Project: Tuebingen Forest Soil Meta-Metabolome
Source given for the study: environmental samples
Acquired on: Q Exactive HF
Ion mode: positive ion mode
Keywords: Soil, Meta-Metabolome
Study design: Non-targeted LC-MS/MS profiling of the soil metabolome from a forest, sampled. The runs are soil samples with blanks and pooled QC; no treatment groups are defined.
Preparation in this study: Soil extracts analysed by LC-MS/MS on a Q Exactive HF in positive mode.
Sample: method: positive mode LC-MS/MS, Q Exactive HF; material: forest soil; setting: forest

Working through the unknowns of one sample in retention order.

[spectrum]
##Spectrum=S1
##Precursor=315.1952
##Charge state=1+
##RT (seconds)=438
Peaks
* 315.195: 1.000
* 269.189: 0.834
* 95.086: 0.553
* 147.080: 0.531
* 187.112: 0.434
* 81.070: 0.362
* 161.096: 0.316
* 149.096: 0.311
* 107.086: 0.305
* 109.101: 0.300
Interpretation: Fragments: 187.112 C13H15O+, 161.096 C11H13O+, 109.101 C8H13+, 107.086 C8H11+, 95.086 C7H11+, 81.070 C6H9+. Composition C20H27O3+; not identified further. (p = 1.00)

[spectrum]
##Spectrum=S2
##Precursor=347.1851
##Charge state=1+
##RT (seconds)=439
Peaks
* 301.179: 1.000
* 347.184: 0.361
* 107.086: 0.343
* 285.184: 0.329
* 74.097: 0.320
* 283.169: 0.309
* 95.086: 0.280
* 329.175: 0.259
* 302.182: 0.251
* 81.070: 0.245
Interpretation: Fragment formulas: 107.086 C8H11+, 95.086 C7H11+. C20H27O5+; most likely C20H26O5 as [M+H]+. No structure assigned. (p = 0.71)

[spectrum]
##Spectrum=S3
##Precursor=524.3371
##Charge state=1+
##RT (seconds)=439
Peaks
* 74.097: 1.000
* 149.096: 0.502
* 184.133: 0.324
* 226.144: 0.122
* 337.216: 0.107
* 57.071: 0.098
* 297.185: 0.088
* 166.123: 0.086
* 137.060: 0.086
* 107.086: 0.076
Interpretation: Ranked ion formulas (unconfirmed): C32H46NO5+, score 0.86. Under C32H46NO5+: main product ions: 337.216 C23H29O2+, 297.185 C20H25O2+, 226.144 C12H20NO3+, 184.133 C10H18NO2+, 74.097 C4H12N+, 57.071 C4H9+.

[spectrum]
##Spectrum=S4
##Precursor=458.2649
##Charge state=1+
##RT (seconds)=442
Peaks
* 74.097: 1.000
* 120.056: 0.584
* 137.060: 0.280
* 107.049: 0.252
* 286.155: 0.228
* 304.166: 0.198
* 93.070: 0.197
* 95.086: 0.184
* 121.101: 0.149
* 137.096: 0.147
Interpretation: Ranked ion formulas (unconfirmed): C25H36N3O5+, score 0.73. If right, neutral C25H35N3O5, [M+H]+. Under C25H36N3O5+: fragment formulas: 137.060 C8H9O2+, 120.056 C6H6N3+, 107.049 C7H7O+, 74.097 C4H12N+.

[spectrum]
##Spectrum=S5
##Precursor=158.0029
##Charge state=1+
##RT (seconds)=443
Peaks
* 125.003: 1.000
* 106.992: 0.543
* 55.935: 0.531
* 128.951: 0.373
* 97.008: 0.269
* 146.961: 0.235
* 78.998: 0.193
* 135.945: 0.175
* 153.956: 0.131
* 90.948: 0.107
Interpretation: Unassigned.

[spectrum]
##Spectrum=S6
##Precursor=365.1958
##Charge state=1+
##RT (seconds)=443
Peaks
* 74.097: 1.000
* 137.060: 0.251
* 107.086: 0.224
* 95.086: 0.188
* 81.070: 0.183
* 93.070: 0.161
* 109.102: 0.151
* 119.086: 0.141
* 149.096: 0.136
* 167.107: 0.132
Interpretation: C20H29O6+; most likely C20H28O6 as [M+H]+. No structure assigned. (p = 0.86)

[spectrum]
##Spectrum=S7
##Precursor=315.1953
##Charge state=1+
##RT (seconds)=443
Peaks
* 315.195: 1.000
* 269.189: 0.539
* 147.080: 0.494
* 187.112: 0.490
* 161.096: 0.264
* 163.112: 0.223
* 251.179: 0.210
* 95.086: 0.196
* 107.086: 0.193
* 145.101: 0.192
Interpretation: Fragments: 187.112 C13H15O+, 163.112 C11H15O+, 161.096 C11H13O+. C20H27O3+; most likely C20H26O3 as [M+H]+. No structure assigned. Class: Prenol lipids. (p = 0.72)

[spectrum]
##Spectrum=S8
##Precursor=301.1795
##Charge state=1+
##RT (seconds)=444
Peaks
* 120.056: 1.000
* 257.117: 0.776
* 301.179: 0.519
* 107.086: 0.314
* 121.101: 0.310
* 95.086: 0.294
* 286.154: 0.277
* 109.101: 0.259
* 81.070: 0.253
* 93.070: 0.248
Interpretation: Peaks explained: 257.117 C16H17O3+, 109.101 C8H13+, 107.086 C8H11+, 95.086 C7H11+, 93.070 C7H9+, 81.070 C6H9+. Composition C19H25O3+; not identified further. (p = 1.00)

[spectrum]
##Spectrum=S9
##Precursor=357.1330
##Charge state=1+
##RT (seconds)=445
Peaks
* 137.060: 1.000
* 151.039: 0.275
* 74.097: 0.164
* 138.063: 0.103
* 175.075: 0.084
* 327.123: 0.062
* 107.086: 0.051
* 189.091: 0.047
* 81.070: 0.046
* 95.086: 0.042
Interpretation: Assigned ions: 327.123 C19H19O5+, 189.091 C12H13O2+, 175.075 C11H11O2+, 151.039 C8H7O3+, 137.060 C8H9O2+, 107.086 C8H11+. C20H21O6+; most likely C20H20O6 as [M+H]+. No structure assigned. (p = 0.73).
Structure candidates, most likely first: 24% Pluviatilol, COc1cc(C2OCC3C(c4ccc5c(c4)OCO5)OCC23)ccc1O as [M+H]+ | 9% 6-hydroxypinoresinol, COc1cc(C2OCC3C2COC3(O)c2ccc(O)c(OC)c2)ccc1O as [M+H-H2O]+ | 67% none of these

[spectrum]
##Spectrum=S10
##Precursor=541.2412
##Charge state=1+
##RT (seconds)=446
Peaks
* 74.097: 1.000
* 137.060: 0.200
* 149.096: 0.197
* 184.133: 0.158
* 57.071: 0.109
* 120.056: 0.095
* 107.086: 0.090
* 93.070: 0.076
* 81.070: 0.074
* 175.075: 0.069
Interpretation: Low-mass fragments fit 120.056 C6H6N3+, 107.086 C8H11+, 93.070 C7H9+, 74.097 C4H12N+, 57.071 C4H9+.

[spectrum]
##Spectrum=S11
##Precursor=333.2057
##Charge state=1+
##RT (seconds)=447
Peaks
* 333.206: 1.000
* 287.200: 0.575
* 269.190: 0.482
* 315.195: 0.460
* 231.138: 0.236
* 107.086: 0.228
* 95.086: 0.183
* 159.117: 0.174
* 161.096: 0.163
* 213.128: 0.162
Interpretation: Peaks explained: 231.138 C15H19O2+, 107.086 C8H11+, 95.086 C7H11+. C20H29O4+; most likely C20H28O4 as [M+H]+. No structure assigned. (p = 0.92)

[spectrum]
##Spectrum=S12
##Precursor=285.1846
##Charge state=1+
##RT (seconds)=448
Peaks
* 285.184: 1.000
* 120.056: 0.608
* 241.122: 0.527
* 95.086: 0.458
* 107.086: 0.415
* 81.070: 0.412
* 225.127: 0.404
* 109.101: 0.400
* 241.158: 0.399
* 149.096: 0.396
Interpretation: Assigned ions: 107.086 C8H11+, 95.086 C7H11+, 81.070 C6H9+. Composition C19H25O2+; not identified further. (p = 1.00)

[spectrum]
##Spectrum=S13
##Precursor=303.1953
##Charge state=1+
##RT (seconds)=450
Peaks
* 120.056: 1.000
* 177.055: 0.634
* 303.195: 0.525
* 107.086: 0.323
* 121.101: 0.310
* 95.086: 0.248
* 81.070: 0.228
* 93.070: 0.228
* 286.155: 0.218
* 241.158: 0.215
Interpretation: Peaks explained: 177.055 C10H9O3+, 107.086 C8H11+, 95.086 C7H11+. Composition C19H27O3+; not identified further. (p = 1.00)

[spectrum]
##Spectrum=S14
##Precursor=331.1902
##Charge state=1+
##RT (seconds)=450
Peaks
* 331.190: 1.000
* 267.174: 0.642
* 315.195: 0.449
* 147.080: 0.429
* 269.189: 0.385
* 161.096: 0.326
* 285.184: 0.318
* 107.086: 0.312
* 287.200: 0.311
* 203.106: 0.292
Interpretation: Fragment formulas: 203.106 C13H15O2+, 161.096 C11H13O+, 107.086 C8H11+. Composition C20H27O4+; not identified further. (p = 1.00)

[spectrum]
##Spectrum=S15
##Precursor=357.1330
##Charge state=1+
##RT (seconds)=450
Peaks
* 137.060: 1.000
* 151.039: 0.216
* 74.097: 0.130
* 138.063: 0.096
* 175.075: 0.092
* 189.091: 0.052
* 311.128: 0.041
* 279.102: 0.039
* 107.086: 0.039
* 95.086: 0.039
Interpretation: Fragments: 175.075 C11H11O2+, 151.039 C8H7O3+, 137.060 C8H9O2+. C20H21O6+; most likely C20H20O6 as [M+H]+. No structure assigned. (p = 0.73).
Structure candidates, most likely first: 24% Pluviatilol, COc1cc(C2OCC3C(c4ccc5c(c4)OCO5)OCC23)ccc1O as [M+H]+ | 9% 6-hydroxypinoresinol, COc1cc(C2OCC3C2COC3(O)c2ccc(O)c(OC)c2)ccc1O as [M+H-H2O]+ | 67% none of these

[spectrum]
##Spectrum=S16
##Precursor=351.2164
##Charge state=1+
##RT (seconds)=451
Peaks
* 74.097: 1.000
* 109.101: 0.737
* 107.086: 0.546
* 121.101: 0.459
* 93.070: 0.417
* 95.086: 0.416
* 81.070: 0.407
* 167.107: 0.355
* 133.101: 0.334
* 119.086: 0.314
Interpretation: C20H31O5+; most likely C20H30O5 as [M+H]+. No structure assigned. (p = 0.82)

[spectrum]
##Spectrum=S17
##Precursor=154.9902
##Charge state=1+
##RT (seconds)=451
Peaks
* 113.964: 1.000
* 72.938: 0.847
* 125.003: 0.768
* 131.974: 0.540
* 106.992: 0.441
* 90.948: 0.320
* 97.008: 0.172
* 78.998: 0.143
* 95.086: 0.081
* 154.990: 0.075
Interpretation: Likely iron adduct ion: FeC4H7N2O+. (p = 0.90)

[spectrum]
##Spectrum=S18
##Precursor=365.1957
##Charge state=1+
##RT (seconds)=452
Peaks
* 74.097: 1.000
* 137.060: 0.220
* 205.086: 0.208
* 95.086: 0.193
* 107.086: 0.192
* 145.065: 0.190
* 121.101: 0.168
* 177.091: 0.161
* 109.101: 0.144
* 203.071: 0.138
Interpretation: Assigned ions: 205.086 C12H13O3+, 137.060 C8H9O2+, 95.086 C7H11+. C20H29O6+; most likely C20H28O6 as [M+H]+. No structure assigned. (p = 0.86)

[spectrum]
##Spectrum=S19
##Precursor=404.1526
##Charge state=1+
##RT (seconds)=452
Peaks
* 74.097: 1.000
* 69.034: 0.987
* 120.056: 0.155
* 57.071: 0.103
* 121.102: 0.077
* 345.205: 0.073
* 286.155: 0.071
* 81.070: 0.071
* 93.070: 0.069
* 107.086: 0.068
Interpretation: Low-mass fragments fit 120.056 C6H6N3+, 93.070 C7H9+, 81.070 C6H9+, 74.097 C4H12N+, 69.034 C4H5O+.

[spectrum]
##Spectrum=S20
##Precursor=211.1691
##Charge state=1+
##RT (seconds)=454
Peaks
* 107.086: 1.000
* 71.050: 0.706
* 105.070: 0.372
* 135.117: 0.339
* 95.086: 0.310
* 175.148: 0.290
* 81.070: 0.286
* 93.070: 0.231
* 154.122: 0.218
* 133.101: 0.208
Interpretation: Assigned ions: 135.117 C10H15+, 107.086 C8H11+, 105.070 C8H9+, 71.050 C4H7O+. C13H23O2+; most likely C13H22O2 as [M+H]+. No structure assigned. (p = 0.88).
Structure candidates for C13H22O2 [M+H]+, most likely first: 9% CC(=O)CCC=C(C)CCC(=O)C(C)C (in silico) | 7% C=C1CCC(O)C(C)(C)C1CCC(C)=O | 4% 4-(4-hydroxy-2,6,6-trimethylcyclohexen-1-yl)butan-2-one, CC(=O)CCC1=C(C)CC(O)CC1(C)C | 80% none of these

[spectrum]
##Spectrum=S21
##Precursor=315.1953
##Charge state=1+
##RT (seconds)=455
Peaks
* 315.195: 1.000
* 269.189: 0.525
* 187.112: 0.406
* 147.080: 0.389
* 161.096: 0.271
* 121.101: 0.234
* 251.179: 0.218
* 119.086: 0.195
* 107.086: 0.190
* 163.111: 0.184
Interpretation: Peaks explained: 187.112 C13H15O+, 161.096 C11H13O+, 119.086 C9H11+, 107.086 C8H11+. C20H27O3+; most likely C20H26O3 as [M+H]+. No structure assigned. Class: Prenol lipids. (p = 0.72)

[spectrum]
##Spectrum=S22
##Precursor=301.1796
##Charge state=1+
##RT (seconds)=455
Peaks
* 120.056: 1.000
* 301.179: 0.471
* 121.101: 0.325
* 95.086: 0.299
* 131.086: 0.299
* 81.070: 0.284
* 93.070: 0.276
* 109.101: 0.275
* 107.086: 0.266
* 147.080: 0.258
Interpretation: Fragment formulas: 95.086 C7H11+, 81.070 C6H9+. Composition C19H25O3+; not identified further. (p = 1.00)

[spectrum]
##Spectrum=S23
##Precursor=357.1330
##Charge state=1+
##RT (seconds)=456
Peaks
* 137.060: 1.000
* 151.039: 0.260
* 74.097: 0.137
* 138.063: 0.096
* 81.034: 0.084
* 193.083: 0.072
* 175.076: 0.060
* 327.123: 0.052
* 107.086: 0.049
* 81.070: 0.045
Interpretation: Main product ions: 175.076 C11H11O2+, 151.039 C8H7O3+, 137.060 C8H9O2+, 81.034 C5H5O+. C20H21O6+; most likely C20H20O6 as [M+H]+. No structure assigned. (p = 0.73).
Structure candidates, most likely first: 24% Pluviatilol, COc1cc(C2OCC3C(c4ccc5c(c4)OCO5)OCC23)ccc1O as [M+H]+ | 9% 6-hydroxypinoresinol, COc1cc(C2OCC3C2COC3(O)c2ccc(O)c(OC)c2)ccc1O as [M+H-H2O]+ | 67% none of these

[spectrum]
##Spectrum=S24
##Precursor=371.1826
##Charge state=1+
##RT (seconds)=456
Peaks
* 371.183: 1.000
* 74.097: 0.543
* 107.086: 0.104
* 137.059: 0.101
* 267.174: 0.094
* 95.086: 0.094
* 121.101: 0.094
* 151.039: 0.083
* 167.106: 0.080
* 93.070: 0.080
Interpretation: Peaks explained: 137.059 C8H9O2+, 107.086 C8H11+, 95.086 C7H11+. C20H28NaO5+; most likely C20H28O5 as [M+Na]+. No structure assigned. (p = 0.86)

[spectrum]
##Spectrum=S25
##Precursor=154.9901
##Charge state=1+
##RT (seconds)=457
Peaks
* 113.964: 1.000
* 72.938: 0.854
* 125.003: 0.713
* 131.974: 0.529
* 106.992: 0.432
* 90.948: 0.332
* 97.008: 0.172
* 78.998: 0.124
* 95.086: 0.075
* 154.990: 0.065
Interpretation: Likely iron adduct ion: FeC4H7N2O+. (p = 0.90)

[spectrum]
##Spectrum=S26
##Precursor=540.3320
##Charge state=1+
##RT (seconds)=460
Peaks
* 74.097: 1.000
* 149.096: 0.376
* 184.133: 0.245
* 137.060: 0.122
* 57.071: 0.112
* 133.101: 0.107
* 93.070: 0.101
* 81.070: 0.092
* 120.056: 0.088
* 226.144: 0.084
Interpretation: Ranked ion formulas (unconfirmed): C32H46NO6+, score 0.77. Under C32H46NO6+: assigned ions: 184.133 C10H18NO2+, 74.097 C4H12N+.

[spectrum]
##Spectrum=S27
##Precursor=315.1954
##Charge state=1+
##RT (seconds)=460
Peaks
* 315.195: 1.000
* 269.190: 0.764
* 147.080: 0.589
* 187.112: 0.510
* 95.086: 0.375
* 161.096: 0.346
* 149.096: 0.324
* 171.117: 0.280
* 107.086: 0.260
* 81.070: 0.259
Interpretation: Main product ions: 187.112 C13H15O+, 95.086 C7H11+. Composition C20H27O3+; not identified further. (p = 1.00)

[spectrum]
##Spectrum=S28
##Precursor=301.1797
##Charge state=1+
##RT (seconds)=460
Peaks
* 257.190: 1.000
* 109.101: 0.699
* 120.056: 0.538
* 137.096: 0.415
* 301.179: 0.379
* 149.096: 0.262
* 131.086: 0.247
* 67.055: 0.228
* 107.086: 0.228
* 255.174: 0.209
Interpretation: Fragment formulas: 137.096 C9H13O+, 109.101 C8H13+. Composition C19H25O3+; not identified further. (p = 1.00)

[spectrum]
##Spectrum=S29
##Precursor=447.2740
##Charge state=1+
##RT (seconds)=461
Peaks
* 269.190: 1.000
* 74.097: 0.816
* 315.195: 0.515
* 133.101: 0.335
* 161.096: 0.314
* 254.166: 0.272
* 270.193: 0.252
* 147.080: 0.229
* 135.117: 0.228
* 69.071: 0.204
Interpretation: Peaks explained: 315.195 C20H27O3+, 269.190 C19H25O+, 161.096 C11H13O+. C26H39O6+; most likely C26H38O6 as [M+H]+. No structure assigned. (p = 0.82)

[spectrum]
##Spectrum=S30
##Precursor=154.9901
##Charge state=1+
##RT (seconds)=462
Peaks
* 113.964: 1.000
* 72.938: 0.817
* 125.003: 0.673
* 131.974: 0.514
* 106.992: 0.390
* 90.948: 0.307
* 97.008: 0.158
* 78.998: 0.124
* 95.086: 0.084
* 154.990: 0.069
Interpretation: Likely iron adduct ion: FeC4H7N2O+. (p = 0.90)

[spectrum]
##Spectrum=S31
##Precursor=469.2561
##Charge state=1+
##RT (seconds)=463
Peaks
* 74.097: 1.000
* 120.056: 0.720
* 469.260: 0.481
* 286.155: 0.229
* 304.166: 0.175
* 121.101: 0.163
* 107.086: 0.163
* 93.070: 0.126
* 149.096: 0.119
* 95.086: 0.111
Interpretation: Main product ions: 107.086 C8H11+, 95.086 C7H11+, 93.070 C7H9+. Ion formula probably C26H38NaO6+. (p = 0.56)

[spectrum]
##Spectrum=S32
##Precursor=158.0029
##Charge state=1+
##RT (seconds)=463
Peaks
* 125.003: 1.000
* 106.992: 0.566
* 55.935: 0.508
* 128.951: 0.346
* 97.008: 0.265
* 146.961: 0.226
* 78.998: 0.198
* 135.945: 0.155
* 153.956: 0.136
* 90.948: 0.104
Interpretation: No confident match or formula.

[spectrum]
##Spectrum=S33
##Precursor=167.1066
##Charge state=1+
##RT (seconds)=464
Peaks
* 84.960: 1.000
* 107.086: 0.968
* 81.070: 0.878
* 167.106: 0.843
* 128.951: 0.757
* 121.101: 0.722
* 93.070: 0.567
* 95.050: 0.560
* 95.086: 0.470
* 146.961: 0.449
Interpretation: Assigned ions: 107.086 C8H11+, 95.086 C7H11+, 95.050 C6H7O+, 93.070 C7H9+, 81.070 C6H9+. Composition C10H15O2+; not identified further. (p = 1.00)

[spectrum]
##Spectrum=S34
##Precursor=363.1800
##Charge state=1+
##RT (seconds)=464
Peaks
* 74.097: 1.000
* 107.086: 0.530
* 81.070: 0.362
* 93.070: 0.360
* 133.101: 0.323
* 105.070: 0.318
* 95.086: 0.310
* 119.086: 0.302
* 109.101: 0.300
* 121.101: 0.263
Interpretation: Peaks explained: 107.086 C8H11+, 81.070 C6H9+. Composition C20H27O6+; not identified further. (p = 1.00)
